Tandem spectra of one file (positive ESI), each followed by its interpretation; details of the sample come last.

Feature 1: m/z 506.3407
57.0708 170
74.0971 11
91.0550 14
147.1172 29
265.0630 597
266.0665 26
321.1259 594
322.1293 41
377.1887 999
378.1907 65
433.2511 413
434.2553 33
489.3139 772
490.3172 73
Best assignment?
[M+NH4]+ of C29H45O4P; best candidate, uncertain: bis(2,4-ditert-butylphenyl) methyl phosphate, COP(=O)(Oc1ccc(C(C)(C)C)cc1C(C)(C)C)Oc1ccc(C(C)(C)C)cc1C(C)(C)C. Retention 7.5 min.
Possible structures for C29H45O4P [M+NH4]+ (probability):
- 64% bis(2,4-ditert-butylphenyl) methyl phosphate, COP(=O)(Oc1ccc(C(C)(C)C)cc1C(C)(C)C)Oc1ccc(C(C)(C)C)cc1C(C)(C)C
- 36% something else
Peak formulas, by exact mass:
- 57.0708 C4H9+
- 321.1259 C17H22O4P+ loss of C12H27N
- 377.1887 C21H30O4P+ loss of C8H19N
- 433.2511 C25H38O4P+ loss of C4H11N
- 489.3139 C29H46O4P+ loss of NH3

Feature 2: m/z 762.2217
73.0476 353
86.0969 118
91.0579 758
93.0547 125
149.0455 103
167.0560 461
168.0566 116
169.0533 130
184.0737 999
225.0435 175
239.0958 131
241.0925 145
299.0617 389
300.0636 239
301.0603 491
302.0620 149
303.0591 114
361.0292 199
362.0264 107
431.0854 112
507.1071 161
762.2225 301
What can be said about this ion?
No confident formula. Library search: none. Retention 7.5 min.

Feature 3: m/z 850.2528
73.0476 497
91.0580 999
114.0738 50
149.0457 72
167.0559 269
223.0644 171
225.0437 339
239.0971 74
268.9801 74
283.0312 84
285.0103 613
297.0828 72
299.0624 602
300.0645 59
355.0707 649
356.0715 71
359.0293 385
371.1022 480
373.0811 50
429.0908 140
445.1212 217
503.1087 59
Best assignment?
Reads as siloxane background ion. Retention 7.5 min.

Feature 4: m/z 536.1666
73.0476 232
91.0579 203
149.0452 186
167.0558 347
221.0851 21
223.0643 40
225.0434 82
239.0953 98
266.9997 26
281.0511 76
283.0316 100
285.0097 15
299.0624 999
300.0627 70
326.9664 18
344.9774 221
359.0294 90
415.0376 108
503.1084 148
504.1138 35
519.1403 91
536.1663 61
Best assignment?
Reads as siloxane background ion. Retention 7.6 min.

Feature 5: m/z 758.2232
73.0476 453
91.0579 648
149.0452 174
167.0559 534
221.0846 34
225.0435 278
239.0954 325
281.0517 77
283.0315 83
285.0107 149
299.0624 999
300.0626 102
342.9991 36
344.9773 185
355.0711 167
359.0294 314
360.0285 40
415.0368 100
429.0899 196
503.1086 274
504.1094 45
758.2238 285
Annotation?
Reads as siloxane background ion. Retention 7.6 min.

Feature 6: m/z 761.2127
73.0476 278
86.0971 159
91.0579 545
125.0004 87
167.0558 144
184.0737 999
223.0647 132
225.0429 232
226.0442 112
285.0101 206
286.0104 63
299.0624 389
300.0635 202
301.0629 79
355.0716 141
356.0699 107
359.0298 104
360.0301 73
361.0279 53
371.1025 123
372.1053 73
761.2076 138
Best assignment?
No confident formula. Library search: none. Retention 7.6 min.

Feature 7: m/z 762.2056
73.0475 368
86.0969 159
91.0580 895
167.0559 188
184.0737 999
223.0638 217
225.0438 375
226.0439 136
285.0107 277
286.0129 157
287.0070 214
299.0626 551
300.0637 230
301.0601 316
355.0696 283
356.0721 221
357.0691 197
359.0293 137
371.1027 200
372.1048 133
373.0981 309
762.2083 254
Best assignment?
No confident formula. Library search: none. Retention 7.6 min.

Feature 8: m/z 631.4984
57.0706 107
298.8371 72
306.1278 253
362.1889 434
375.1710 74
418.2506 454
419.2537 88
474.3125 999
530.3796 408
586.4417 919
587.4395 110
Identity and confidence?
Losses from the precursor: C2H7N to 586.4417. No confident formula. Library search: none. Retention 7.7 min.

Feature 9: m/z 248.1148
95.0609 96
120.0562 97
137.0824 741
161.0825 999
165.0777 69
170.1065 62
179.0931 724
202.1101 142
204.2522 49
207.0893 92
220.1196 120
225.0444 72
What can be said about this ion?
Ion formula probably C11H14N5O2+. Retention 7.7 min.
Peak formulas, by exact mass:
- 95.0609 C5H7N2+ loss of C6H7N3O2
- 120.0562 C6H6N3+ loss of C5H8N2O2
- 137.0824 C6H9N4+ loss of C5H5NO2
- 161.0825 C8H9N4+ loss of C3H5NO2
- 165.0777 C7H9N4O+ loss of C4H5NO
- 179.0931 C8H11N4O+ loss of C3H3NO
- 202.1101 C10H12N5+ loss of CH2O2
- 207.0893 C9H11N4O2+ loss of C2H3N
- 220.1196 C10H14N5O+ loss of CO

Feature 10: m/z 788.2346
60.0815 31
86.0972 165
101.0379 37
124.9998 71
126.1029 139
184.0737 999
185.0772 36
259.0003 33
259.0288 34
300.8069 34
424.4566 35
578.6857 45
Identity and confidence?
Reads as siloxane background ion. A better scan would help confirm this. Retention 7.7 min.

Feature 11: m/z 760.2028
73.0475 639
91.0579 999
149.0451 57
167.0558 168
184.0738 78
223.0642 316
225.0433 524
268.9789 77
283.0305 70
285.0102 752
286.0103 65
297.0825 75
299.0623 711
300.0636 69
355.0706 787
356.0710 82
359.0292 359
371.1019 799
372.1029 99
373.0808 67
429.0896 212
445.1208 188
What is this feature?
Reads as siloxane background ion. Retention 7.7 min.

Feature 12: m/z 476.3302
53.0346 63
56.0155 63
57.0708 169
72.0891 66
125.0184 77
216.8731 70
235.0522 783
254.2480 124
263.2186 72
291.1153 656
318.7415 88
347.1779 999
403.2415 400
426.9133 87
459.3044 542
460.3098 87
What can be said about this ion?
[M+NH4]+ of C28H43O3P; best candidate, uncertain: bis(2,4-ditert-butylphenyl) hydrogen phosphite, CC(C)(C)c1ccc(OP(O)Oc2ccc(C(C)(C)C)cc2C(C)(C)C)c(C(C)(C)C)c1. Likely class: Benzene and substituted derivatives. Retention 7.7 min.
Possible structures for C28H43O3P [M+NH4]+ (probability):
- 55% bis(2,4-ditert-butylphenyl) hydrogen phosphite, CC(C)(C)c1ccc(OP(O)Oc2ccc(C(C)(C)C)cc2C(C)(C)C)c(C(C)(C)C)c1
- 45% something else
Peak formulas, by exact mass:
- 57.0708 C4H9+
- 291.1153 C16H20O3P+ loss of C12H27N
- 347.1779 C20H28O3P+ loss of C8H19N
- 403.2415 C24H36O3P+ loss of C4H11N
- 459.3044 C28H44O3P+ loss of NH3

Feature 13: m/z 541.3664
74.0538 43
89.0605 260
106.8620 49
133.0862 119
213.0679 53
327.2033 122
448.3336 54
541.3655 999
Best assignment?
Ion C32H54KO4+, likely [M+K]+ of C32H54O4; structure open. Another ion of the same compound would help confirm this. Retention 7.7 min.

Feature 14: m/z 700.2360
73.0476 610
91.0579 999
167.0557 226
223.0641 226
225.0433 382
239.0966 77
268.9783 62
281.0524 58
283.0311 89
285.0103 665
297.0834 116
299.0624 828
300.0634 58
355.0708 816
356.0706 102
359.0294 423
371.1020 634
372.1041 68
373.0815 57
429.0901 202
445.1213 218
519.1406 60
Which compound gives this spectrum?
Reads as siloxane background ion. Retention 7.7 min.

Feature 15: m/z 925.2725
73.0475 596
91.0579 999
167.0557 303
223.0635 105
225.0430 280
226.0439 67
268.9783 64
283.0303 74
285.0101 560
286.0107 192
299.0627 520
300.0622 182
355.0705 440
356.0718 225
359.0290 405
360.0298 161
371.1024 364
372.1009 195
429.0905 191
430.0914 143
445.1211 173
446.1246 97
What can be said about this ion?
Reads as siloxane background ion. Retention 7.8 min.

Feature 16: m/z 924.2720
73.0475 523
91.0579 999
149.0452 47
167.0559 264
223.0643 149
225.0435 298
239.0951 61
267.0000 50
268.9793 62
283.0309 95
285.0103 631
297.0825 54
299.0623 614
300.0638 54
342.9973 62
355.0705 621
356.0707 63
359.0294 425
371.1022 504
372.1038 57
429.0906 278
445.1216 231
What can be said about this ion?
Reads as siloxane background ion. Retention 7.8 min.

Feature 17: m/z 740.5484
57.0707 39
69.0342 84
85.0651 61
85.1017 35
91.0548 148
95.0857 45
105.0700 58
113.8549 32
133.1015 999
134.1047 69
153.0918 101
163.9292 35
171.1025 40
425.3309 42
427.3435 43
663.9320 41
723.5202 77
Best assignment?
Ion formula probably C45H74NO7+. Retention 7.8 min.
Possible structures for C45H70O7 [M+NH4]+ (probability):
- 12% CCCCCCCCCCCCCCCC(=O)OCC(O)C1OC(c2ccc(CCC)cc2)OC2C(CCC)OC(c3ccc(CCC)cc3)OC12 (in silico)
- 3% CCCCCCCCCCCCCCCC(=O)OC(CO)C1OC(c2ccc(CCC)cc2)OC2C(CCC)OC(c3ccc(CCC)cc3)OC12 (in silico)
- 85% something else
Peak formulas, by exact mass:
- 69.0342 C4H5O+
- 85.0651 C5H9O+
- 91.0548 C7H7+
- 95.0857 C7H11+
- 105.0700 C8H9+
- 133.1015 C10H13+
- 153.0918 C9H13O2+
- 171.1025 C9H15O3+
- 723.5202 C45H71O7+ loss of NH3

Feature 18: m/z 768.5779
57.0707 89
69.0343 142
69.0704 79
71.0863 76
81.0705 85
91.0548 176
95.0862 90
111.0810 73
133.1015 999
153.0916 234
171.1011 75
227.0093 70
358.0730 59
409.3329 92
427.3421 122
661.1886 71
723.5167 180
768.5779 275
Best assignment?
Ion C47H78NO7+, likely [M+NH4]+ of C47H74O7; structure open. A better scan would help confirm this. Retention 7.8 min.
Possible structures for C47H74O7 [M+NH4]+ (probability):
- 6% CCCCCCCCCCCCCCCCCC(=O)OCC(O)C1OC(c2ccc(CCC)cc2)OC2C(CCC)OC(c3ccc(CCC)cc3)OC12 (in silico)
- 4% CCCCCCCCCCCCCCCCCC(=O)OC(CO)C1OC(c2ccc(CCC)cc2)OC2C(CCC)OC(c3ccc(CCC)cc3)OC12 (in silico)
- 90% something else
Peak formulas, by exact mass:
- 57.0707 C4H9+
- 69.0343 C4H5O+
- 69.0704 C5H9+
- 71.0863 C5H11+
- 81.0705 C6H9+
- 91.0548 C7H7+
- 95.0862 C7H11+
- 111.0810 C7H11O+
- 133.1015 C10H13+
- 153.0916 C9H13O2+
- 171.1011 C9H15O3+
- 427.3421 C25H47O5+
- 723.5167 C45H71O7+ loss of C2H7N
- 768.5779 C47H78NO7+ precursor

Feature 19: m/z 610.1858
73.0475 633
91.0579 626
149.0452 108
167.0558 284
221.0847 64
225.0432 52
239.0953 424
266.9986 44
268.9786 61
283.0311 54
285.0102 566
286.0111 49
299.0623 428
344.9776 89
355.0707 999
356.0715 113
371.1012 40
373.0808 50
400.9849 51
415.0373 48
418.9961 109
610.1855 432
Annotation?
Reads as siloxane background ion. Retention 7.8 min.

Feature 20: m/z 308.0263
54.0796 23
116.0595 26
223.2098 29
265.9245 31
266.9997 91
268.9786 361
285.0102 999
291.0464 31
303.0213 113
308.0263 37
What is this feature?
Reads as siloxane background ion. Retention 7.8 min.

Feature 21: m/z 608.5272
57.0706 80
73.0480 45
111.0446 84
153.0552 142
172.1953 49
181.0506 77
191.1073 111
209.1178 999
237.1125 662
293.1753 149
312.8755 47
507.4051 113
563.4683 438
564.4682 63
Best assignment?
Ion formula probably C37H70NO5+. Retention 7.9 min.
Peak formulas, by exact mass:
- 57.0706 C4H9+
- 111.0446 C6H7O2+
- 153.0552 C8H9O3+
- 181.0506 C9H9O4+
- 191.1073 C12H15O2+
- 209.1178 C12H17O3+
- 237.1125 C13H17O4+
- 293.1753 C17H25O4+
- 507.4051 C31H55O5+ loss of C6H15N
- 563.4683 C35H63O5+ loss of C2H7N

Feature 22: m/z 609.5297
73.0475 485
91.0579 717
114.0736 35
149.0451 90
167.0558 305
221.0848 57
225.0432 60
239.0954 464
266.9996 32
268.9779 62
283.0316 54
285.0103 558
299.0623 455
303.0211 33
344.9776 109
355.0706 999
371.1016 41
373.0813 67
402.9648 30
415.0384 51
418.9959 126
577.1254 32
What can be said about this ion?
Reads as siloxane background ion. Retention 7.9 min.

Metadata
Organism: Homo sapiens
Run details: method: positive mode LC-MS, Q Exactive; material: cancer cell extract; treatment: erlotinib
Data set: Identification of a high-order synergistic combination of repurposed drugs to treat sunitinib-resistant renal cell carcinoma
